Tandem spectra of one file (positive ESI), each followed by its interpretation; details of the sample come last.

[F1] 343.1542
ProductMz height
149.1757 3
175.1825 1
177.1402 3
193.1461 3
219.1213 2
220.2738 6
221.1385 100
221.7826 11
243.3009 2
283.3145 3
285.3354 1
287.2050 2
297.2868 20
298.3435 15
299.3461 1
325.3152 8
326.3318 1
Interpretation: Ion formula probably C20H23O5+. Observed at 11.3 min.

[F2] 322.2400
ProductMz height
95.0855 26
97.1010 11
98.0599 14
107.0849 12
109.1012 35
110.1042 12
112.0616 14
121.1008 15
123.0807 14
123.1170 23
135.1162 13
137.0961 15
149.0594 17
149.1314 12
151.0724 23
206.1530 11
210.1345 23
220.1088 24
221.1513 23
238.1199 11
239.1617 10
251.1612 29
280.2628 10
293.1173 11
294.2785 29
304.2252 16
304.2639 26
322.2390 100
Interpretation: By mass alone: 123.0807 C8H11O+, 121.1008 C9H13+, 109.1012 C8H13+, 107.0849 C8H11+, 97.1010 C7H13+, 95.0855 C7H11+. Observed at 11.4 min.

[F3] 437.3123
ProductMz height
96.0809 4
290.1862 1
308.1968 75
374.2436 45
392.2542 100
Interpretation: Ion formula probably C23H41N4O4+. Observed at 11.4 min.
Peaks:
- 308.1968 C16H26N3O3+ loss of C7H15NO
- 374.2436 C21H32N3O3+ loss of C2H9NO
- 392.2542 C21H34N3O4+ loss of C2H7N

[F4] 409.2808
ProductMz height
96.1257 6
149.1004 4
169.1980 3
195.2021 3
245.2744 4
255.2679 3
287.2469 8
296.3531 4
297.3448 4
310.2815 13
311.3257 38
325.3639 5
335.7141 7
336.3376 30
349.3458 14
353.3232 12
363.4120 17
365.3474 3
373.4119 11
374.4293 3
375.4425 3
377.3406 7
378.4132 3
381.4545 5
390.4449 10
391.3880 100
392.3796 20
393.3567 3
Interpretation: Ion formula probably C21H37N4O4+. This ion alone may not settle the call. Some main peaks are unassigned, so the spectrum may be mixed. Observed at 11.4 min.

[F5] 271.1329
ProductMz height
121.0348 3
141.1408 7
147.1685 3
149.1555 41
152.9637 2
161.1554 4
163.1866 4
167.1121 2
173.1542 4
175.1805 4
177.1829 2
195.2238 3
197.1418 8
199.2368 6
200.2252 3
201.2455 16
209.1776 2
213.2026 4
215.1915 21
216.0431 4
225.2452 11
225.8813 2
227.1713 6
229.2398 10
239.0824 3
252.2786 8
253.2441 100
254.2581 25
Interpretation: Composition C17H19O3+; not identified further. A better scan would help confirm this. Some main peaks are unassigned, so the spectrum may be mixed. Observed at 11.4 min.

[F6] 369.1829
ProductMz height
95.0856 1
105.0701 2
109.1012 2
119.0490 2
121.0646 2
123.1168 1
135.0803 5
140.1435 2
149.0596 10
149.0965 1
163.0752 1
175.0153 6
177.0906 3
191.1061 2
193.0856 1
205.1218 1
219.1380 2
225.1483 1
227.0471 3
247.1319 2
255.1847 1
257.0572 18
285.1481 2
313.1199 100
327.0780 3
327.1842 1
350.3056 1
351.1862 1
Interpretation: Ion formula probably C21H25N2O4+. Observed at 11.6 min.
Peaks:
- 135.0803 C9H11O+
- 149.0596 C9H9O2+
- 257.0572 C13H9N2O4+ loss of C8H16
- 313.1199 C17H17N2O4+ loss of C4H8

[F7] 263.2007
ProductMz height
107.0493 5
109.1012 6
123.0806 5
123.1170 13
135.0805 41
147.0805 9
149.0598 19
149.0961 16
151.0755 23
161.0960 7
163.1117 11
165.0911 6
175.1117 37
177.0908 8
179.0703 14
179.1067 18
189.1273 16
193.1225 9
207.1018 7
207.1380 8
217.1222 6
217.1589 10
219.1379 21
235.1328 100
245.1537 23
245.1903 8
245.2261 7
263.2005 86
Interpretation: Ion formula probably C17H27O2+. Observed at 11.6 min.
Peaks:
- 107.0493 C7H7O+ loss of C10H20O
- 109.1012 C8H13+ loss of C9H14O2
- 123.0806 C8H11O+ loss of C9H16O
- 123.1170 C9H15+ loss of C8H12O2
- 135.0805 C9H11O+ loss of C8H16O
- 147.0805 C10H11O+ loss of C7H16O
- 149.0598 C9H9O2+ loss of C8H18
- 149.0961 C10H13O+ loss of C7H14O
- 151.0755 C9H11O2+ loss of C8H16
- 161.0960 C11H13O+ loss of C6H14O
- 163.1117 C11H15O+ loss of C6H12O
- 165.0911 C10H13O2+ loss of C7H14
- 175.1117 C12H15O+ loss of C5H12O
- 177.0908 C11H13O2+ loss of C6H14
- 179.1067 C11H15O2+ loss of C6H12
- 189.1273 C13H17O+ loss of C4H10O
- 193.1225 C12H17O2+ loss of C5H10
- 207.1380 C13H19O2+ loss of C4H8
- 217.1589 C15H21O+ loss of C2H6O
- 219.1379 C14H19O2+ loss of C3H8
- 245.1903 C17H25O+ loss of H2O
- 263.2005 C17H27O2+ precursor

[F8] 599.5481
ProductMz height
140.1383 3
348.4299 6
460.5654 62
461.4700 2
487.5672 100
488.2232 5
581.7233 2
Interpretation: Reads as inorganic or metal-containing ion. Observed at 11.6 min.

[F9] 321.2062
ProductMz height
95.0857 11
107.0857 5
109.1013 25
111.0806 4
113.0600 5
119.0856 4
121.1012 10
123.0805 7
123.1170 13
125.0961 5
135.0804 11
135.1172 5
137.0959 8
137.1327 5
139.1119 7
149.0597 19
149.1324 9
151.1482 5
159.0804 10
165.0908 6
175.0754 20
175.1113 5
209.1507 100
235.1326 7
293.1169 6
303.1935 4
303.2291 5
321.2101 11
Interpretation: Ion formula probably C19H29O4+. Observed at 11.7 min.
Peaks:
- 95.0857 C7H11+
- 107.0857 C8H11+
- 109.1013 C8H13+
- 111.0806 C7H11O+
- 113.0600 C6H9O2+
- 119.0856 C9H11+
- 121.1012 C9H13+
- 123.0805 C8H11O+ loss of C11H18O3
- 123.1170 C9H15+ loss of C10H14O4
- 125.0961 C8H13O+ loss of C11H16O3
- 135.0804 C9H11O+ loss of C10H18O3
- 135.1172 C10H15+ loss of C9H14O4
- 137.0959 C9H13O+ loss of C10H16O3
- 137.1327 C10H17+ loss of C9H12O4
- 139.1119 C9H15O+ loss of C10H14O3
- 149.0597 C9H9O2+ loss of C10H20O2
- 149.1324 C11H17+ loss of C8H12O4
- 151.1482 C11H19+ loss of C8H10O4
- 159.0804 C11H11O+ loss of C8H18O3
- 165.0908 C10H13O2+ loss of C9H16O2
- 175.0754 C11H11O2+ loss of C8H18O2
- 175.1113 C12H15O+ loss of C7H14O3
- 235.1326 C14H19O3+ loss of C5H10O

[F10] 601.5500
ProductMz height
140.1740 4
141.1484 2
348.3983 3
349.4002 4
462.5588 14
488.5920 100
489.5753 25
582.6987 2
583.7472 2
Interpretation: Reads as inorganic or metal-containing ion. Observed at 11.8 min.

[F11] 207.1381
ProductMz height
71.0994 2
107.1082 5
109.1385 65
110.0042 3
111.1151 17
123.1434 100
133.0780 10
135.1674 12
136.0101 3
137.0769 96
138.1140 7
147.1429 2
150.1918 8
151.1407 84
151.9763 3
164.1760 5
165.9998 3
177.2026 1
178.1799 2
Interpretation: Ion formula probably C13H19O2+. A better scan would help confirm this. Some main peaks are unassigned, so the spectrum may be mixed. Observed at 11.8 min.

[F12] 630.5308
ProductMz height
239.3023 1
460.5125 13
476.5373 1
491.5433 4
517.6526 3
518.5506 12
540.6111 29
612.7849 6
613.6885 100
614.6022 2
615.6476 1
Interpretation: Reads as inorganic or metal-containing ion. Observed at 11.9 min.

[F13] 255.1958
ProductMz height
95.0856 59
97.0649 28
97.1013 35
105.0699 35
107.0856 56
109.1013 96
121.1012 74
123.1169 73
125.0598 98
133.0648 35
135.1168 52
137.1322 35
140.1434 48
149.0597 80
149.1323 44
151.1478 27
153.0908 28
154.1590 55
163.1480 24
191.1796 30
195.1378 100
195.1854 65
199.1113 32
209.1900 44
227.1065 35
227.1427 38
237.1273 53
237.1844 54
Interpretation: Ion C15H27O3+, likely [M+H]+ of C15H26O3; structure open. Observed at 11.9 min.
Peaks:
- 95.0856 C7H11+ loss of C8H16O3
- 97.0649 C6H9O+ loss of C9H18O2
- 97.1013 C7H13+ loss of C8H14O3
- 105.0699 C8H9+ loss of C7H18O3
- 107.0856 C8H11+ loss of C7H16O3
- 109.1013 C8H13+ loss of C7H14O3
- 121.1012 C9H13+ loss of C6H14O3
- 123.1169 C9H15+ loss of C6H12O3
- 125.0598 C7H9O2+ loss of C8H18O
- 133.0648 C9H9O+ loss of C6H18O2
- 135.1168 C10H15+ loss of C5H12O3
- 137.1322 C10H17+ loss of C5H10O3
- 149.1323 C11H17+ loss of C4H10O3
- 151.1478 C11H19+ loss of C4H8O3
- 153.0908 C9H13O2+ loss of C6H14O
- 163.1480 C12H19+ loss of C3H8O3
- 191.1796 C14H23+ loss of CH2O2 + H2O
- 195.1378 C12H19O2+ loss of C3H8O
- 209.1900 C14H25O+ loss of CH2O2
- 237.1844 C15H25O2+ loss of H2O

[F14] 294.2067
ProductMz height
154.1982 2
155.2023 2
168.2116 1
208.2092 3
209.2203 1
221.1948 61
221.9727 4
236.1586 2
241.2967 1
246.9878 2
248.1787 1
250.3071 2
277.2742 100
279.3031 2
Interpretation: Ion formula probably C17H28NO3+. A better scan would help confirm this. Some main peaks are unassigned, so the spectrum may be mixed. Observed at 12.0 min.

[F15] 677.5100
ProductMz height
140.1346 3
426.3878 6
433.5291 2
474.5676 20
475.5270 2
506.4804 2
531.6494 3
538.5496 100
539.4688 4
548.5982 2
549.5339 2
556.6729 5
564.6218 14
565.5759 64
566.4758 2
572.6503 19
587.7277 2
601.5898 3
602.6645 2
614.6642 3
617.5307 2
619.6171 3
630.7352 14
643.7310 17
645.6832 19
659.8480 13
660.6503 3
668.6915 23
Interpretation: Reads as inorganic or metal-containing ion. Observed at 12.0 min.

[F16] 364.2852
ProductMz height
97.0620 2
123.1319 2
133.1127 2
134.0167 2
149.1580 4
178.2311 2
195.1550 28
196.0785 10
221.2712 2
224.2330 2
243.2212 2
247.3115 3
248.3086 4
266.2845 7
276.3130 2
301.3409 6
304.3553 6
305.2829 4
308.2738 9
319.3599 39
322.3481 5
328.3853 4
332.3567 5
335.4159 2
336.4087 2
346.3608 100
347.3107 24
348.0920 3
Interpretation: Ion formula probably C22H38NO3+. A better scan would help confirm this. Some main peaks are unassigned, so the spectrum may be mixed. Observed at 12.1 min.

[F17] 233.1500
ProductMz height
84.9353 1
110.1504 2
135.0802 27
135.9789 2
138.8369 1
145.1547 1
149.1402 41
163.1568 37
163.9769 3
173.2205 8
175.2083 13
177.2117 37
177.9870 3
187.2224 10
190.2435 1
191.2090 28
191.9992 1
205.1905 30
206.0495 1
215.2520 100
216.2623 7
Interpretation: Ion formula probably C13H22NaO2+. This ion alone may not settle the call. Some main peaks are unassigned, so the spectrum may be mixed. Observed at 12.2 min.

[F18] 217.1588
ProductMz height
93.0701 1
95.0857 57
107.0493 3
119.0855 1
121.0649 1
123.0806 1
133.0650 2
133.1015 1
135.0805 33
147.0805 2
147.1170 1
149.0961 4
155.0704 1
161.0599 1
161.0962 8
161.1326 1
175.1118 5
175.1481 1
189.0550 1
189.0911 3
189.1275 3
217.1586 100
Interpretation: Ion C15H21O+, likely [M+H]+ of C15H20O; structure open. Observed at 12.2 min.
Peaks:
- 95.0857 C7H11+ loss of C8H10O
- 107.0493 C7H7O+ loss of C8H14
- 135.0805 C9H11O+ loss of C6H10
- 149.0961 C10H13O+ loss of C5H8
- 161.0962 C11H13O+ loss of C4H8
- 175.1118 C12H15O+ loss of C3H6
- 189.1275 C13H17O+ loss of C2H4
- 217.1586 C15H21O+ precursor

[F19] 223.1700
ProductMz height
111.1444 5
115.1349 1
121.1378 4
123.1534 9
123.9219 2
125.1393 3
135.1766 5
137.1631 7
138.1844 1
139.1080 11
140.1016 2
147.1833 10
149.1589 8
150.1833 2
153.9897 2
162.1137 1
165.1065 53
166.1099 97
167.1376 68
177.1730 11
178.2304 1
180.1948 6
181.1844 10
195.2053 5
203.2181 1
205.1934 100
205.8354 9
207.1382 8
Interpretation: Ion formula probably C14H23O2+. A better scan would help confirm this. Some main peaks are unassigned, so the spectrum may be mixed. Observed at 12.2 min.

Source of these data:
Sample origin: Homo sapiens
Acquired on: LTQ Orbitrap Velos
Preparation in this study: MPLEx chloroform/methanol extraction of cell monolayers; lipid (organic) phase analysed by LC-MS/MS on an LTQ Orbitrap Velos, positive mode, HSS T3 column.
Material: primary human airway epithelial cells
Method: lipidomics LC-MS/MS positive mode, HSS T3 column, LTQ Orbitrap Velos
Time: 12 h
Treatment: icMERS-CoV infection
Title: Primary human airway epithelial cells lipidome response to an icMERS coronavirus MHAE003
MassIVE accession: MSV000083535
